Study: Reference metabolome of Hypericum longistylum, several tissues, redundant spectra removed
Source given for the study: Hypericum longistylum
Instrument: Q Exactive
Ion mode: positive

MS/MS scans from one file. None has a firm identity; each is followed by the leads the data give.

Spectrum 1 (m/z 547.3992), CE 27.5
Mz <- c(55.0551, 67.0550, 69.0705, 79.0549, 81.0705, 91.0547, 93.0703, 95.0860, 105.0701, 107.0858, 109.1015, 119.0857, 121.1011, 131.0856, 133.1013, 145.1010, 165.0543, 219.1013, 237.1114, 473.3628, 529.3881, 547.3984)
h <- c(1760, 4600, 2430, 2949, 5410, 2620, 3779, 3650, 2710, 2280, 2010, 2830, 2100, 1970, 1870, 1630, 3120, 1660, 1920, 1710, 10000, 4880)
Best ion formula, uncertain: C33H55O6+.
Fragment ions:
55.0551 = C4H7+
67.0550 = C5H7+
69.0705 = C5H9+
79.0549 = C6H7+
81.0705 = C6H9+
91.0547 = C7H7+
93.0703 = C7H9+
95.0860 = C7H11+
105.0701 = C8H9+
107.0858 = C8H11+
109.1015 = C8H13+
119.0857 = C9H11+
121.1011 = C9H13+
131.0856 = C10H11+
133.1013 = C10H13+
145.1010 = C11H13+
165.0543 = C9H9O3+
219.1013 = C13H15O3+
473.3628 = C30H49O4+ (C3H6O2 lost)
529.3881 = C33H53O5+ (H2O lost)
547.3984 = C33H55O6+ precursor

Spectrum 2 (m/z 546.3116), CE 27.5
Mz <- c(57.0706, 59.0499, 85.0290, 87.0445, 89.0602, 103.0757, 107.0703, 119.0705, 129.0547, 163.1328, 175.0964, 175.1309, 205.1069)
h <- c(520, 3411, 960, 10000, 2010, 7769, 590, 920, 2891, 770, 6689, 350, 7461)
Ranked ion formulas (unconfirmed): C23H48NO13+ (score 0.58, explains 85%). If right, neutral C23H44O13, [M+NH4]+. Under C23H48NO13+: fragment formulas: 205.1069 C9H17O5+, 175.0964 C8H15O4+, 163.1328 C8H19O3+, 129.0547 C6H9O3+, 119.0705 C5H11O3+, 107.0703 C4H11O3+, 103.0757 C5H11O2+, 89.0602 C4H9O2+, 87.0445 C4H7O2+, 85.0290 C4H5O2+, 59.0499 C3H7O+, 57.0706 C4H9+. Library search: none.

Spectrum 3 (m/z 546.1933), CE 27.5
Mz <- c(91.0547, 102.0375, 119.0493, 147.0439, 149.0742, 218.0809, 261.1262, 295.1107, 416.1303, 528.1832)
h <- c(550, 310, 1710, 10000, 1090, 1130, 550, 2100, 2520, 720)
Ion C23H36N3O8S2+, likely [M+H]+ of C23H35N3O8S2; structure open.
Ranked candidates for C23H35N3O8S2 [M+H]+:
CC(C)(CO)C(O)C(=O)NCCC(=O)NCCSC(=O)CC(SCC(N)C(=O)O)c1ccc(O)cc1 (in silico) (0.13)
none of these (0.87)
Fragment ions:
91.0547 = C7H7+
119.0493 = C8H7O+
147.0439 = C9H7O2+
149.0742 = C5H13N2OS+
218.0809 = C12H12NO3+
416.1303 = C17H26N3O5S2+
528.1832 = C23H34N3O7S2+ (H2O lost)

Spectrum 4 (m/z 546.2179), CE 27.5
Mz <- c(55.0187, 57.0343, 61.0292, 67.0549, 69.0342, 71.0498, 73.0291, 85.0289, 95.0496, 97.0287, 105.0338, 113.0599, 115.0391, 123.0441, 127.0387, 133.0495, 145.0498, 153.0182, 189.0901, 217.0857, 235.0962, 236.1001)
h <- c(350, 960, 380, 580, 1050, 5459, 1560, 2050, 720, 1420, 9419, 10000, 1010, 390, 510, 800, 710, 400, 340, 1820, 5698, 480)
Best ion formula, uncertain: C24H36NO13+.
Fragment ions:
57.0343 = C3H5O+
67.0549 = C5H7+
69.0342 = C4H5O+
71.0498 = C4H7O+
73.0291 = C3H5O2+
85.0289 = C4H5O2+
95.0496 = C6H7O+
97.0287 = C5H5O2+
105.0338 = C7H5O+
113.0599 = C6H9O2+
115.0391 = C5H7O3+
127.0387 = C6H7O3+
133.0495 = C5H9O4+
145.0498 = C6H9O4+
153.0182 = C7H5O4+
217.0857 = C13H13O3+
235.0962 = C13H15O4+

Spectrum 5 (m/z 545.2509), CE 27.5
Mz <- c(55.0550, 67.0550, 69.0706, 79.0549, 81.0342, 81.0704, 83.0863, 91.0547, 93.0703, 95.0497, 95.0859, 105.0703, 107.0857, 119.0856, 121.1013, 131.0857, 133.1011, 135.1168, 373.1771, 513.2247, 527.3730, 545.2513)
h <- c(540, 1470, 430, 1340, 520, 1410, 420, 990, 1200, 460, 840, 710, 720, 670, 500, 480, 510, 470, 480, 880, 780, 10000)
Losses from the precursor: CH4O to 513.2247. By mass alone: 135.1168 C10H15+, 133.1011 C10H13+, 131.0857 C10H11+, 121.1013 C9H13+, 119.0856 C9H11+, 107.0857 C8H11+, 105.0703 C8H9+, 95.0859 C7H11+, 95.0497 C6H7O+, 93.0703 C7H9+, 91.0547 C7H7+, 83.0863 C6H11+, 81.0704 C6H9+, 81.0342 C5H5O+, 79.0549 C6H7+, 69.0706 C5H9+, 67.0550 C5H7+. Commonly read as 91.0547 (benzyl or tropylium), though other structures fit. Ranked ion formulas (unconfirmed): C26H42O10P+ (score 0.21, explains 91%); C31H38NaO7+ (score 0.10, explains 91%). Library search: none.

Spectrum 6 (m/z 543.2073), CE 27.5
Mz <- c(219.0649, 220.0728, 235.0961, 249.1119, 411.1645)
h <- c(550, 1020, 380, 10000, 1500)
Best ion formula, uncertain: C25H35O13+.
Fragment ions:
219.0649 = C12H11O4+
220.0728 = C12H12O4+•
249.1119 = C14H17O4+
411.1645 = C20H27O9+

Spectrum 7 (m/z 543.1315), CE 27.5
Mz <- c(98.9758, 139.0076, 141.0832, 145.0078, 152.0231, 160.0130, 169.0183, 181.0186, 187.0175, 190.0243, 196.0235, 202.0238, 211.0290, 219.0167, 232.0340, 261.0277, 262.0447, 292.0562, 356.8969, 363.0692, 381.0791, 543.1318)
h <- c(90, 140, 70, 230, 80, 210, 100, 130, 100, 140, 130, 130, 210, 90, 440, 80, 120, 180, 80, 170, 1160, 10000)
Losses from the precursor: C6H10O5 to 381.0791, C6H12O6 to 363.0692. No confident formula. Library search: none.

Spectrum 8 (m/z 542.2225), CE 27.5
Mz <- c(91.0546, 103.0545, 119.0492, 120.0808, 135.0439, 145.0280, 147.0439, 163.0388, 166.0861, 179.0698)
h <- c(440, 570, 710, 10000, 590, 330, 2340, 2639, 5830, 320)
Best ion formula, uncertain: C25H36NO12+.
Fragment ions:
91.0546 = C7H7+
103.0545 = C8H7+
119.0492 = C8H7O+
120.0808 = C8H10N+
135.0439 = C8H7O2+
147.0439 = C9H7O2+
163.0388 = C9H7O3+
166.0861 = C9H12NO2+

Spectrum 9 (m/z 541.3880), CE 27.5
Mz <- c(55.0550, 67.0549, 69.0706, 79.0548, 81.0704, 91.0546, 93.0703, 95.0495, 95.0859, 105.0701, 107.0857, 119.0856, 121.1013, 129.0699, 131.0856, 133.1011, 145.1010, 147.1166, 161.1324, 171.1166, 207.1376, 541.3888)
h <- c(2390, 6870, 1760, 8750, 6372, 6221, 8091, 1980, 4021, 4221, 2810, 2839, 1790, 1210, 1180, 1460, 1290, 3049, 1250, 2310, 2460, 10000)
Best ion formula, uncertain: C34H53O5+.
Fragment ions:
55.0550 = C4H7+
67.0549 = C5H7+
69.0706 = C5H9+
79.0548 = C6H7+
81.0704 = C6H9+
91.0546 = C7H7+
93.0703 = C7H9+
95.0495 = C6H7O+
95.0859 = C7H11+
105.0701 = C8H9+
107.0857 = C8H11+
119.0856 = C9H11+
121.1013 = C9H13+
129.0699 = C10H9+
131.0856 = C10H11+
133.1011 = C10H13+
145.1010 = C11H13+
147.1166 = C11H15+
161.1324 = C12H17+
171.1166 = C13H15+
207.1376 = C13H19O2+
541.3888 = C34H53O5+ precursor

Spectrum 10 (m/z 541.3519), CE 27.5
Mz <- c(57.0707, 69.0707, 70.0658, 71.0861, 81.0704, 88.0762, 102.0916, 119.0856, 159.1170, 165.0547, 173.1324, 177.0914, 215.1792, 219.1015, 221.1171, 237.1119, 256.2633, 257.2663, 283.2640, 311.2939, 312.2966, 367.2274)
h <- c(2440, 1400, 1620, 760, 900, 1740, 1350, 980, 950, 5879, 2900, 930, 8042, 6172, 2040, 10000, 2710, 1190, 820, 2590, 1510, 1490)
By mass alone: 173.1324 C13H17+, 159.1170 C12H15+, 119.0856 C9H11+, 102.0916 C5H12NO+, 88.0762 C4H10NO+, 81.0704 C6H9+, 71.0861 C5H11+, 70.0658 C4H8N+. Commonly read as 70.0658 (proline immonium), though other structures fit. Ranked ion formulas (unconfirmed): C25H53N2O8S+ (score 0.16, explains 84%). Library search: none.

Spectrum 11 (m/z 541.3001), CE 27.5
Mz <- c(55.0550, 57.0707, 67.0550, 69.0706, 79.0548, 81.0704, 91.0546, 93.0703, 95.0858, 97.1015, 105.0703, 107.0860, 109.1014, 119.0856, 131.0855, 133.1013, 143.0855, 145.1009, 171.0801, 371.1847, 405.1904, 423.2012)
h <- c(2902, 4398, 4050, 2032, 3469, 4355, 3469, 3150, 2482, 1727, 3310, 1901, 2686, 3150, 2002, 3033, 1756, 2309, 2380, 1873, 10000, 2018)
Best ion formula, uncertain: C28H45O10+.
Fragment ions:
55.0550 = C4H7+
57.0707 = C4H9+
67.0550 = C5H7+
69.0706 = C5H9+
79.0548 = C6H7+
81.0704 = C6H9+
91.0546 = C7H7+
93.0703 = C7H9+
95.0858 = C7H11+
97.1015 = C7H13+
105.0703 = C8H9+
107.0860 = C8H11+
109.1014 = C8H13+
119.0856 = C9H11+
131.0855 = C10H11+
133.1013 = C10H13+
143.0855 = C11H11+
145.1009 = C11H13+
171.0801 = C12H11O+
423.2012 = C22H31O8+

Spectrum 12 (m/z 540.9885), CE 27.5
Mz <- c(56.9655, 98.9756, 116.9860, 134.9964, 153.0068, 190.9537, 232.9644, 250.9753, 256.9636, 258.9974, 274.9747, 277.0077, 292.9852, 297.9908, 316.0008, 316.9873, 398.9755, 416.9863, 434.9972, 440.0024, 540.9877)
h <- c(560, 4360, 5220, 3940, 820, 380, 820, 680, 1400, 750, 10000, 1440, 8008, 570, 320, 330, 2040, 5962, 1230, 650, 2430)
Likely inorganic or metal-containing ion.

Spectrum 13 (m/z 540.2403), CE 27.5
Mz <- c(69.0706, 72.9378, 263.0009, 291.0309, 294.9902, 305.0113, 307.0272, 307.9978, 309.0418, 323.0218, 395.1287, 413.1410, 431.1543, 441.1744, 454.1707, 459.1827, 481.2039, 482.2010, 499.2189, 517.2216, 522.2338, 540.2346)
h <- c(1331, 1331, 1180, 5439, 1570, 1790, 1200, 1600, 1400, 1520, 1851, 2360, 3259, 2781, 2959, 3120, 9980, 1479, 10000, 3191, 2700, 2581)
By mass alone: 69.0706 C5H9+. No confident formula. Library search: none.

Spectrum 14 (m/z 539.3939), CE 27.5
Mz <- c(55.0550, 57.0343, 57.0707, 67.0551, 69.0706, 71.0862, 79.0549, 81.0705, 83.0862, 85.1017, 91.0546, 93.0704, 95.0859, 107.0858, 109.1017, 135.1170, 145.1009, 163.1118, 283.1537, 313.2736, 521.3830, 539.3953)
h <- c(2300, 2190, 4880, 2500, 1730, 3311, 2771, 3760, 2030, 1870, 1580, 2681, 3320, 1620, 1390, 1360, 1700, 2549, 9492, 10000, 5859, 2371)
Best ion formula, uncertain: C31H55O7+.
Fragment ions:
55.0550 = C4H7+
57.0343 = C3H5O+
57.0707 = C4H9+
67.0551 = C5H7+
69.0706 = C5H9+
71.0862 = C5H11+
79.0549 = C6H7+
81.0705 = C6H9+
83.0862 = C6H11+
85.1017 = C6H13+
91.0546 = C7H7+
93.0704 = C7H9+
95.0859 = C7H11+
107.0858 = C8H11+
109.1017 = C8H13+
135.1170 = C10H15+
145.1009 = C11H13+
163.1118 = C11H15O+
283.1537 = C15H23O5+
313.2736 = C19H37O3+
521.3830 = C31H53O6+ (H2O lost)
539.3953 = C31H55O7+ precursor

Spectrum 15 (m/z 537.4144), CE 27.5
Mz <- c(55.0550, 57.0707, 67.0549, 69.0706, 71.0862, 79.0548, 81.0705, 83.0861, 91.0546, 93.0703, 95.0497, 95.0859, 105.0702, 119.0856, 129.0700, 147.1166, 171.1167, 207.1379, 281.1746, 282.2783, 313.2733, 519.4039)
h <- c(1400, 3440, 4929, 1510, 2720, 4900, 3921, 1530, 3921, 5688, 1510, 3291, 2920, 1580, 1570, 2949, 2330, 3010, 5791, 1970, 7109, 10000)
Best ion formula, uncertain: C32H57O6+.
Fragment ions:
55.0550 = C4H7+
57.0707 = C4H9+
67.0549 = C5H7+
69.0706 = C5H9+
71.0862 = C5H11+
79.0548 = C6H7+
81.0705 = C6H9+
83.0861 = C6H11+
91.0546 = C7H7+
93.0703 = C7H9+
95.0497 = C6H7O+
95.0859 = C7H11+
105.0702 = C8H9+
119.0856 = C9H11+
129.0700 = C10H9+
147.1166 = C11H15+
171.1167 = C13H15+
207.1379 = C13H19O2+
281.1746 = C16H25O4+
313.2733 = C19H37O3+
519.4039 = C32H55O5+ (H2O lost)

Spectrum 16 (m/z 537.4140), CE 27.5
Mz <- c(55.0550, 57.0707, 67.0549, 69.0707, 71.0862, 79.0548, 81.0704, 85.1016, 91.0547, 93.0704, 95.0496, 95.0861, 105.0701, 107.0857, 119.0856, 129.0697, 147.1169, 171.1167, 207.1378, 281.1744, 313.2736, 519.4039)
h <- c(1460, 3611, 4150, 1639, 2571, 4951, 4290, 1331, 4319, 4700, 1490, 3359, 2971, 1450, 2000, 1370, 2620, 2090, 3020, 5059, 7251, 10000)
Best ion formula, uncertain: C32H57O6+.
Fragment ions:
55.0550 = C4H7+
57.0707 = C4H9+
67.0549 = C5H7+
69.0707 = C5H9+
71.0862 = C5H11+
79.0548 = C6H7+
81.0704 = C6H9+
85.1016 = C6H13+
91.0547 = C7H7+
93.0704 = C7H9+
95.0496 = C6H7O+
95.0861 = C7H11+
105.0701 = C8H9+
107.0857 = C8H11+
119.0856 = C9H11+
129.0697 = C10H9+
147.1169 = C11H15+
171.1167 = C13H15+
207.1378 = C13H19O2+
281.1744 = C16H25O4+
313.2736 = C19H37O3+
519.4039 = C32H55O5+ (H2O lost)

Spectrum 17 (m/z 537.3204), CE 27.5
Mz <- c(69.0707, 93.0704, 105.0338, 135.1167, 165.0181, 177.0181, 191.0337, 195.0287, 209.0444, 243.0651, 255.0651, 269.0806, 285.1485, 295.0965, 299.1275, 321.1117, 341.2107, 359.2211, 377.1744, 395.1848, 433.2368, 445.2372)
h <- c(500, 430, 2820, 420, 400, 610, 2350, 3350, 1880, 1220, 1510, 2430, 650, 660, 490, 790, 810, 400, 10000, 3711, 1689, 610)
Best ion formula, uncertain: C33H45O6+.
Fragment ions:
69.0707 = C5H9+
93.0704 = C7H9+
105.0338 = C7H5O+
135.1167 = C10H15+
165.0181 = C8H5O4+
177.0181 = C9H5O4+
191.0337 = C10H7O4+
195.0287 = C9H7O5+
209.0444 = C10H9O5+
243.0651 = C14H11O4+
255.0651 = C15H11O4+
269.0806 = C16H13O4+
285.1485 = C18H21O3+
295.0965 = C18H15O4+
299.1275 = C18H19O4+
321.1117 = C20H17O4+
341.2107 = C22H29O3+
359.2211 = C22H31O4+
377.1744 = C24H25O4+
395.1848 = C24H27O5+
433.2368 = C28H33O4+

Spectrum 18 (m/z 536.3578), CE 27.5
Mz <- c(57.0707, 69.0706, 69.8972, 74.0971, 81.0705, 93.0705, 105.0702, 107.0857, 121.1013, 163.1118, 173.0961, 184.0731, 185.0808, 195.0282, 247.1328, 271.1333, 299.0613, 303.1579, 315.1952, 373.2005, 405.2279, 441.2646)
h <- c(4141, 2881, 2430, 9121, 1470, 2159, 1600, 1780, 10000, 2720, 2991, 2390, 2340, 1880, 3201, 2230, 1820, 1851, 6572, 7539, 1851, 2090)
Best ion formula, uncertain: C30H50NO7+.
Fragment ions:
57.0707 = C4H9+
69.0706 = C5H9+
81.0705 = C6H9+
93.0705 = C7H9+
105.0702 = C8H9+
107.0857 = C8H11+
121.1013 = C9H13+
163.1118 = C11H15O+
173.0961 = C12H13O+
184.0731 = C9H12O4+•
185.0808 = C9H13O4+
195.0282 = C9H7O5+
247.1328 = C15H19O3+
271.1333 = C17H19O3+
315.1952 = C20H27O3+
405.2279 = C23H33O6+
441.2646 = C27H37O5+ (C3H13NO2 lost)

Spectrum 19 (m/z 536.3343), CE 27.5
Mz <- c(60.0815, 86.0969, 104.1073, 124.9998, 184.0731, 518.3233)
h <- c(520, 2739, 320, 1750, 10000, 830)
Ion C26H51NO8P+, likely [M+H]+ of C26H50NO8P; structure open. Class: Glycerophospholipids.
Fragment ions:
60.0815 = C3H10N+
86.0969 = C5H12N+
124.9998 = C2H6O4P+
184.0731 = C5H15NO4P+
518.3233 = C26H49NO7P+ (H2O lost)

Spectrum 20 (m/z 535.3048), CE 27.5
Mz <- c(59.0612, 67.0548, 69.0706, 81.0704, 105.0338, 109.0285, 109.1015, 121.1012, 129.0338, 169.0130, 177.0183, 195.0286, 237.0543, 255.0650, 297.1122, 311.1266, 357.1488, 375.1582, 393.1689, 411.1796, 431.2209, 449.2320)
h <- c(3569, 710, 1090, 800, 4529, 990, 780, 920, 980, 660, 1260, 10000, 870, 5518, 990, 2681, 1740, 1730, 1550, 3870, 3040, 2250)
Best ion formula, uncertain: C33H43O6+.
Ranked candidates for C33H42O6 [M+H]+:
ochrocarpinone A, CC(C)=CCC1CC2(CC=C(C)C)C(=O)C(C(=O)c3ccccc3)(C(=O)C3=C2OC(C)(C)C(OO)C3)C1(C)C (0.15)
CC(C)=CCC1CC2(CC=C(C)C)C(=O)C3=C(OC(C)(C)C(OO)C3)C(C(=O)c3ccccc3)(C2=O)C1(C)C (0.06)
none of these (0.79)
Fragment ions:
67.0548 = C5H7+
69.0706 = C5H9+
81.0704 = C6H9+
105.0338 = C7H5O+
109.0285 = C6H5O2+
109.1015 = C8H13+
121.1012 = C9H13+
129.0338 = C9H5O+
169.0130 = C7H5O5+
177.0183 = C9H5O4+
195.0286 = C9H7O5+
237.0543 = C15H9O3+
255.0650 = C15H11O4+
297.1122 = C18H17O4+
375.1582 = C24H23O4+
393.1689 = C24H25O5+
411.1796 = C24H27O6+
431.2209 = C28H31O4+
449.2320 = C28H33O5+ (C5H10O lost)

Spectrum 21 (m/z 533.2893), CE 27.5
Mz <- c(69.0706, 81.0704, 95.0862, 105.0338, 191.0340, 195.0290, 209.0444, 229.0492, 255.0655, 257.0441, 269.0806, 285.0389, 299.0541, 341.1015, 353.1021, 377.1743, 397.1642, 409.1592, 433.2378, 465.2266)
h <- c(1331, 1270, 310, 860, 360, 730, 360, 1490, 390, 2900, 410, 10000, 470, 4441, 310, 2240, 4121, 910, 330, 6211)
Ion C33H41O6+, likely [M+H]+ of C33H40O6; structure open. Class: Benzopyrans.
Ranked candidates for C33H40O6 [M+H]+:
CC(C)=CCCC(C)=CCC1(CC=C(C)CCC=C(C)C)C(=O)C(O)=Cc2oc3cc(O)cc(O)c3c(=O)c21 (0.20)
CC(C)=CCC1CC2(CC=C(C)C)C(=O)c3c(oc4c(O)c(O)ccc4c3=O)C(CC=C(C)C)(C2=O)C1(C)C (0.10)
C=C(C)C(CC=C(C)C)Cc1c(O)c(CC(CC=C(C)C)C(=C)C)c2oc3c(O)c(O)ccc3c(=O)c2c1O (0.06)
CC(C)=CCCC(C)=CCOc1cc2oc3cc(O)c(CC=C(C)CCC=C(C)C)c(O)c3c(=O)c2cc1O (0.04)
none of these (0.60)
Fragment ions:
69.0706 = C5H9+
81.0704 = C6H9+
105.0338 = C7H5O+
195.0290 = C9H7O5+
229.0492 = C13H9O4+
257.0441 = C14H9O5+
269.0806 = C16H13O4+
285.0389 = C15H9O6+
341.1015 = C19H17O6+
377.1743 = C24H25O4+
397.1642 = C23H25O6+
465.2266 = C28H33O6+ (C5H8 lost)

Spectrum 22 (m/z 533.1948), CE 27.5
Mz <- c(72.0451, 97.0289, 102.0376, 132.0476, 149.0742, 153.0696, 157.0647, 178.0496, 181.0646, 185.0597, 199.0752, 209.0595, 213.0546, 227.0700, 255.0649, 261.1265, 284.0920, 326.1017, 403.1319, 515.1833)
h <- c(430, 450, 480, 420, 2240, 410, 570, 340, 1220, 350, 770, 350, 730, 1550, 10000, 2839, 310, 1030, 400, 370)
Ranked ion formulas (unconfirmed): C26H33N2O8S+ (score 0.61, explains 100%). Under C26H33N2O8S+: main product ions: 403.1319 C20H23N2O5S+, 326.1017 C18H16NO5+, 261.1265 C11H21N2O3S+, 157.0647 C11H9O+, 149.0742 C5H13N2OS+, 132.0476 C5H10NOS+, 102.0376 C4H8NS+, 97.0289 C5H5O2+, 72.0451 C3H6NO+. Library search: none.
